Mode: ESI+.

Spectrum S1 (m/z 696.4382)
87.044  19 "C4H7O2+"
89.060  100 "C4H9O2+ from *CCOCCO"
133.086  65 "C6H13O3+ from *CCOCCOCCO"
177.112  16 "C8H17O4+ from *CCOCCOCCOCCO"
Annotation: [M+NH4]+ of C30H62O16, probably HO-PEG15-OH, OCCOCCOCCOCCOCCOCCOCCOCCOCCOCCOCCOCCOCCOCCOCCO. Likely class: Organooxygen compounds. (p = 0.89). Retention time: 294 s.
Candidates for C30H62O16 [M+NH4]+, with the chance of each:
HO-PEG15-OH, OCCOCCOCCOCCOCCOCCOCCOCCOCCOCCOCCOCCOCCOCCOCCO (0.89)
something else (0.11)

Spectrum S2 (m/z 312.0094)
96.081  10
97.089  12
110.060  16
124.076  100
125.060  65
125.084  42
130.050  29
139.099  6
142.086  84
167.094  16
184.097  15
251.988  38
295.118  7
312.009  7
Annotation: Precursor loses C2H4O2 to 251.988. Fragments with one fitting formula: 110.060 C6H8NO+, 96.081 C6H10N+. Retention time: 295 s.

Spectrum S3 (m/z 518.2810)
87.044  9 "C4H7O2+"
89.060  18 "C4H9O2+"
103.039  61 "C4H7O3+"
103.076  7 "C5H11O2+"
117.055  100 "C5H9O3+"
127.076  11 "C7H11O2+"
133.086  15 "C6H13O3+"
157.087  5 "C8H13O3+"
161.081  9 "C7H13O4+"
518.287  4 "precursor"
Annotation: Tentatively COC(=O)COCCOCCOCCOCCOCCOCCOCCOCCOCC(=O)O (C21H40O13, [M+NH4]+). Likely class: Carboxylic acids and derivatives. (p = 0.64). Retention time: 296 s.
Candidates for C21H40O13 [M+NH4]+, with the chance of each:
COC(=O)COCCOCCOCCOCCOCCOCCOCCOCCOCC(=O)O (0.64)
something else (0.36)

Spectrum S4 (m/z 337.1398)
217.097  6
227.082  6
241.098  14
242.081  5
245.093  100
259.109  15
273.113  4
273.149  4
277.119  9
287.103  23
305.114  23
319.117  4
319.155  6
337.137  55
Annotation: Precursor loses CH4O to 305.114. Candidate ion formulas, none certain: C16H21N2O6+ (70% of fragment height). Top candidate: [M+H]+ of C16H20N2O6. Assuming C16H21N2O6+: fragments: 305.114 C15H17N2O5+, 287.103 C15H15N2O4+, 277.119 C14H17N2O4+, 259.109 C14H15N2O3+, 245.093 C13H13N2O3+, 242.081 C14H12NO3+, 241.098 C14H13N2O2+, 227.082 C13H11N2O2+, 217.097 C12H13N2O2+. Retention time: 297 s.

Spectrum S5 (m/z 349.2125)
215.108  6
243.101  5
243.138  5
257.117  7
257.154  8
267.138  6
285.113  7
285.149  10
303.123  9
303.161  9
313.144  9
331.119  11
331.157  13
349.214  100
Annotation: Reads as calcium adduct ion (CaC13H33N4O4+). (p = 0.56). Retention time: 298 s.

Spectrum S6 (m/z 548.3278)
87.044  5 "C4H7O2+"
89.060  40 "C4H9O2+ from *CCOCCO"
117.055  100 "C5H9O3+"
133.086  29 "C6H13O3+ from *CCOCCOCCO"
161.081  9 "C7H13O4+"
177.113  6 "C8H17O4+ from *CCOCCOCCOCCO"
Annotation: [M+NH4]+ of C23H46O13, probably COC(=O)COCCOCCOCCOCCOCCOCCOCCOCCOCCOCCO. Likely class: Carboxylic acids and derivatives. (p = 0.73). Retention time: 299 s.
Candidates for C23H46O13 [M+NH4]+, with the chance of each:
COC(=O)COCCOCCOCCOCCOCCOCCOCCOCCOCCOCCO (0.73)
O=C(O)CCOCCOCCOCCOCCOCCOCCOCCOCCOCCOCCO (0.04)
something else (0.23)

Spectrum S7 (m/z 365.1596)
171.116  16 "C13H15+"
213.127  17 "C15H17O+"
241.122  17 "C16H17O2+"
255.138  19 "C17H19O2+"
259.133  17 "C16H19O3+"
273.148  20 "C17H21O3+"
283.133  24 "C18H19O3+"
287.129  15
301.144  40 "C18H21O4+"
319.155  23 "C18H23O5+"
329.139  35 "C19H21O5+"
347.112  22
347.151  42
365.160  100 "precursor"
Annotation: Ion C19H25O7+, likely [M+H]+ of C19H24O7; structure open. (p = 0.90). Retention time: 299 s.

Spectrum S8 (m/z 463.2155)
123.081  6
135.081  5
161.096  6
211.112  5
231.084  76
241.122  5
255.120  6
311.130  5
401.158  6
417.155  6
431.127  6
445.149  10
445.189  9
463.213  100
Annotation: Fragments with one fitting formula: 135.081 C9H11O+. Retention time: 301 s.

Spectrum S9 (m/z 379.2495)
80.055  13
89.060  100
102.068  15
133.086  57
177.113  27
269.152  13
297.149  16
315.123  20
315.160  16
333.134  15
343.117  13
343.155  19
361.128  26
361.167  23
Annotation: Tentative composition C22H35O5+. Retention time: 301 s.

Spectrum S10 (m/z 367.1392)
215.107  21 "C14H15O2+"
229.123  19 "C15H17O2+"
257.117  21 "C16H17O3+"
275.128  20 "C16H19O4+"
285.112  18 "C17H17O4+"
285.149  23
303.123  38 "C17H19O5+"
303.160  25
321.134  23 "C17H21O6+"
331.118  24 "C18H19O6+"
331.155  26
349.128  38 "C18H21O7+"
349.166  28
367.137  100 "precursor"
Annotation: Ion C18H23O8+, likely [M+H]+ of C18H22O8; structure open. (p = 0.89). Retention time: 303 s.

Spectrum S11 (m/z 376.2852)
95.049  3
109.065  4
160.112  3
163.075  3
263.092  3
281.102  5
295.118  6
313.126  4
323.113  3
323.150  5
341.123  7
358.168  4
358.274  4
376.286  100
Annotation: Ion formula C23H38NO3+; adduct and structure open. This scan alone may not settle the call. Retention time: 304 s.

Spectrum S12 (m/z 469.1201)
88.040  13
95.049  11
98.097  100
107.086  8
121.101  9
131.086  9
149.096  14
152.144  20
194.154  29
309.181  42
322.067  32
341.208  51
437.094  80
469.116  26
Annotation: Precursor loses CH4O to 437.094. Fragments with one fitting formula: 152.144 C10H18N+, 149.096 C10H13O+, 131.086 C10H11+, 121.101 C9H13+, 107.086 C8H11+, 98.097 C6H12N+, 95.049 C6H7O+, 88.040 C3H6NO2+. Retention time: 306 s.

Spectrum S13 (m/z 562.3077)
87.044  10 "C4H7O2+"
89.060  14 "C4H9O2+"
103.039  55 "C4H7O3+"
103.076  5 "C5H11O2+"
117.055  100 "C5H9O3+"
127.076  4 "C7H11O2+"
133.086  12 "C6H13O3+"
147.065  6 "C6H11O4+"
161.081  13 "C7H13O4+"
Annotation: Tentatively COC(=O)COCCOCCOCCOCCOCCOCCOCCOCCOCCOCC(=O)O (C23H44O14, [M+NH4]+). Likely class: Carboxylic acids and derivatives. (p = 0.62). Retention time: 306 s.
Candidates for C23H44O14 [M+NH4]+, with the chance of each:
COC(=O)COCCOCCOCCOCCOCCOCCOCCOCCOCCOCC(=O)O (0.62)
something else (0.38)

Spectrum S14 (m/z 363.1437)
157.101  32 "C12H13+"
171.117  32 "C13H15+"
213.127  37 "C15H17O+"
227.108  31 "C15H15O2+"
241.122  35 "C16H17O2+"
255.138  47 "C17H19O2+"
259.133  37 "C16H19O3+"
283.133  54 "C18H19O3+"
301.109  32
301.144  73 "C18H21O4+"
319.155  49 "C18H23O5+"
329.139  64
347.113  42 "C18H19O7+"
347.150  100
Annotation: Ion formula C19H23O7+; adduct and structure open. (p = 0.99). Retention time: 306 s.

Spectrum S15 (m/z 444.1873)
299.128  25 "C18H19O4+"
303.124  26 "C17H19O5+"
317.139  28 "C18H21O5+"
331.118  24 "C18H19O6+"
345.133  51 "C19H21O6+"
345.171  27
349.129  37 "C18H21O7+"
363.144  63 "C19H23O7+"
373.167  27
381.156  35 "C19H25O8+"
391.134  63
391.185  42 "C17H29NO9+•"
409.146  100
427.157  28
Annotation: Ion formula C20H30NO10+; adduct and structure open. (p = 1.00). Retention time: 307 s.

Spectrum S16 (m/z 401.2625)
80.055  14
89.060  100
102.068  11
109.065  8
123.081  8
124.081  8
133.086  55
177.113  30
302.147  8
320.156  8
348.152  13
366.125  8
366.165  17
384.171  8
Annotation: Fragments with one fitting formula: 133.086 C6H13O3+, 109.065 C7H9O+, 89.060 C4H9O2+. Retention time: 308 s.

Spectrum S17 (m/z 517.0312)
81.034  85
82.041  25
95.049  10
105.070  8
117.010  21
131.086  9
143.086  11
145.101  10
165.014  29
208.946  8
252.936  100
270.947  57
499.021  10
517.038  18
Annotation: Precursor loses H2O to 499.021. Fragments with one fitting formula: 145.101 C11H13+, 143.086 C11H11+, 131.086 C10H11+, 105.070 C8H9+, 95.049 C6H7O+, 81.034 C5H5O+. Retention time: 310 s.

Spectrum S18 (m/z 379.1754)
227.107  15 "C15H15O2+"
241.123  16 "C16H17O2+"
269.120  17
269.151  16
287.128  18 "C17H19O4+"
297.149  20 "C19H21O3+"
315.123  19 "C18H19O5+"
315.159  27 "C19H23O4+"
333.133  17 "C18H21O6+"
343.117  15
343.155  26 "C20H23O5+"
361.129  33
361.167  34
379.175  100 "precursor"
Annotation: Ion C20H27O7+, likely [M+H]+ of C20H26O7; structure open. (p = 0.92). Retention time: 310 s.

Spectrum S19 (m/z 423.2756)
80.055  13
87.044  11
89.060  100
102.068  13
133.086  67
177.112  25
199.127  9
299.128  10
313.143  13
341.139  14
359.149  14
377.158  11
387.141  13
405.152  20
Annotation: Fragments with one fitting formula: 133.086 C6H13O3+, 89.060 C4H9O2+, 87.044 C4H7O2+. Retention time: 314 s.

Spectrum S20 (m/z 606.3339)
87.044  11 "C4H7O2+"
89.060  18 "C4H9O2+"
103.039  57 "C4H7O3+"
103.075  4 "C5H11O2+"
117.055  100 "C5H9O3+ from *CCOCC(=O)OC"
133.086  10 "C6H13O3+"
147.065  6 "C6H11O4+"
161.081  12 "C7H13O4+ from *CCOCCOCC(=O)OC"
Annotation: [M+NH4]+ of C25H48O15, probably COC(=O)COCCOCCOCCOCCOCCOCCOCCOCCOCCOCCOCC(=O)O. Likely class: Carboxylic acids and derivatives. (p = 0.71). Retention time: 315 s.
Candidates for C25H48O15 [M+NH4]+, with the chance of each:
COC(=O)COCCOCCOCCOCCOCCOCCOCCOCCOCCOCCOCC(=O)O (0.71)
something else (0.29)

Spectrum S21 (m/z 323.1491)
161.097  12 "C11H13O+"
171.117  13 "C13H15+"
203.107  13 "C13H15O2+"
217.122  16 "C14H17O2+"
231.138  17 "C15H19O2+"
237.003  12
241.123  12 "C16H17O2+"
245.116  12
259.133  27 "C16H19O3+"
277.144  21 "C16H21O4+"
287.128  20 "C17H19O4+"
305.103  13
305.140  32 "C17H21O5+"
323.148  100 "precursor"
Annotation: Ion C17H23O6+, likely [M+H]+ of C17H22O6; structure open. (p = 0.83). Retention time: 319 s.

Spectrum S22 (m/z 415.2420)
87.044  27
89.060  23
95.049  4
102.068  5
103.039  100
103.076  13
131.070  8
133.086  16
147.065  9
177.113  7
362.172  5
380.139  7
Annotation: Fragments with one fitting formula: 147.065 C6H11O4+, 133.086 C6H13O3+, 131.070 C6H11O3+, 103.076 C5H11O2+, 103.039 C4H7O3+, 89.060 C4H9O2+, 87.044 C4H7O2+. Retention time: 319 s.

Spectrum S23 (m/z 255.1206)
119.086  8 "C9H11+"
121.101  7 "C9H13+"
135.117  8 "C10H15+"
149.096  12 "C10H13O+"
149.133  7
163.112  7 "C11H15O+"
177.092  9 "C11H13O2+"
177.128  12
191.107  9
195.102  10 "C11H15O3+"
209.117  7
237.113  11
237.149  9
255.121  100 "precursor"
Annotation: Tentative composition C11H20NaO5+. The call may need more than this one scan. (p = 0.69). Retention time: 319 s.

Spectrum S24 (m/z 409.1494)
215.107  15 "C14H15O2+"
281.183  100
285.113  16 "C17H17O4+"
299.129  14 "C18H19O4+"
303.124  15
327.160  19
345.134  28 "C19H21O6+"
345.172  18
363.144  17 "C19H23O7+"
373.127  16
373.164  23
391.132  24
391.183  22
409.146  87 "precursor"
Annotation: Ion C20H25O9+, likely [M+H]+ of C20H24O9; structure open. (p = 0.75). Retention time: 321 s.

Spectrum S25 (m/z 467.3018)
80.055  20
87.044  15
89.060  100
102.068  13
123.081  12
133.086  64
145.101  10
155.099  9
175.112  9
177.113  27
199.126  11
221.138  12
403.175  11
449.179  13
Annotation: Fragments with one fitting formula: 145.101 C11H13+, 133.086 C6H13O3+, 89.060 C4H9O2+, 87.044 C4H7O2+. Candidate ion formulas, none certain: C26H43O7+ (66% of fragment height). Retention time: 326 s.

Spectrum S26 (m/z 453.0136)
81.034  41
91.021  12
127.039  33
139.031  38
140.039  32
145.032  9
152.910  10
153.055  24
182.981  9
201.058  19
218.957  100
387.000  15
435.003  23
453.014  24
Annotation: Precursor loses H2O to 435.003. Fragments with one fitting formula: 153.055 C8H9O3+, 127.039 C6H7O3+, 81.034 C5H5O+. Retention time: 327 s.

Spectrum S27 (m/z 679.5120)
100.112  27 "C6H14N+"
128.071  4 "C6H10NO2+"
139.087  4 "C7H11N2O+"
182.154  10 "C11H20NO+"
209.165  31 "C12H21N2O+"
210.149  34 "C12H20NO2+"
226.191  6 "C12H24N3O+"
228.160  4 "C12H22NO3+"
326.280  7 "C18H36N3O2+"
336.228  7 "C18H30N3O3+"
435.333  5 "C24H43N4O3+"
452.359  5 "C24H46N5O3+"
661.501  16 "C36H65N6O5+"
679.512  100 "precursor"
Annotation: [M+H]+ of C36H66N6O6; a weak lead is O=C1CCCCC(=O)NCCCCCCNC(=O)CCCCC(=O)NCCCCCCNC(=O)CCCCC(=O)NCCCCCCN1 or something close to it. Likely class: Lactams. (p = 0.51). Retention time: 328 s.
Candidates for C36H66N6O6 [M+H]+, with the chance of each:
O=C1CCCCC(=O)NCCCCCCNC(=O)CCCCC(=O)NCCCCCCNC(=O)CCCCC(=O)NCCCCCCN1 (0.35)
something else (0.65)

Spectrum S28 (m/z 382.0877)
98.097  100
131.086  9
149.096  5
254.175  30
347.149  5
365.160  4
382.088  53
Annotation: Fragments with one fitting formula: 131.086 C10H11+, 98.097 C6H12N+. Retention time: 330 s.

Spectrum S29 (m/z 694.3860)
87.044  18 "C4H7O2+"
89.060  22 "C4H9O2+"
103.039  58 "C4H7O3+"
117.055  100 "C5H9O3+"
133.086  11 "C6H13O3+"
147.065  7 "C6H11O4+"
161.081  10 "C7H13O4+"
Annotation: Tentatively COC(=O)COCCOCCOCCOCCOCCOCCOCCOCCOCCOCCOCCOCCOCC(=O)O (C29H56O17, [M+NH4]+). Likely class: Carboxylic acids and derivatives. (p = 0.62). Retention time: 331 s.
Candidates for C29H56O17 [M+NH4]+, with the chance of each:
COC(=O)COCCOCCOCCOCCOCCOCCOCCOCCOCCOCCOCCOCCOCC(=O)O (0.62)
something else (0.38)

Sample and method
Source given for the study: environmental samples
Instrument: Q Exactive
Preparation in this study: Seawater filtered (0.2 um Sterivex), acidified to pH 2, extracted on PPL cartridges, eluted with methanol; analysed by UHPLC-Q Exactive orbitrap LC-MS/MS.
Setting: dark incubation experiment
Extract: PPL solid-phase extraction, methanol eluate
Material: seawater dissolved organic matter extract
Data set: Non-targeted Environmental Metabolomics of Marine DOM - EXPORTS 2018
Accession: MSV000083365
